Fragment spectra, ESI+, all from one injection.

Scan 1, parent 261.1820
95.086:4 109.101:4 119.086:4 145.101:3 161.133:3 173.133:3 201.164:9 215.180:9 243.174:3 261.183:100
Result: Low-mass fragments fit 109.101 C8H13+, 95.086 C7H11+. Formula: undetermined. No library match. Eluted at 1156 s.

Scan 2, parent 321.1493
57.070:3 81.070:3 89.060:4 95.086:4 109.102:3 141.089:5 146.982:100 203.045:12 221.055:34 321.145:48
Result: Best ion formula, uncertain: C21H21O3+. This scan alone may not settle the call. Some main peaks are unassigned, so the spectrum may be mixed. Eluted at 1160 s.

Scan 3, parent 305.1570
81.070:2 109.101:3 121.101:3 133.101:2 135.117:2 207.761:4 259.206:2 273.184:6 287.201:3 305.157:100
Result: Best ion formula, uncertain: C18H25O2S+. Estimated probability 0.61. Eluted at 1161 s.
Annotated peaks: 81.070: C6H9+; 109.101: C8H13+; 121.101: C9H13+; 133.101: C10H13+; 135.117: C10H15+; 305.157: precursor

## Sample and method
MS platform: Q Exactive HF
Study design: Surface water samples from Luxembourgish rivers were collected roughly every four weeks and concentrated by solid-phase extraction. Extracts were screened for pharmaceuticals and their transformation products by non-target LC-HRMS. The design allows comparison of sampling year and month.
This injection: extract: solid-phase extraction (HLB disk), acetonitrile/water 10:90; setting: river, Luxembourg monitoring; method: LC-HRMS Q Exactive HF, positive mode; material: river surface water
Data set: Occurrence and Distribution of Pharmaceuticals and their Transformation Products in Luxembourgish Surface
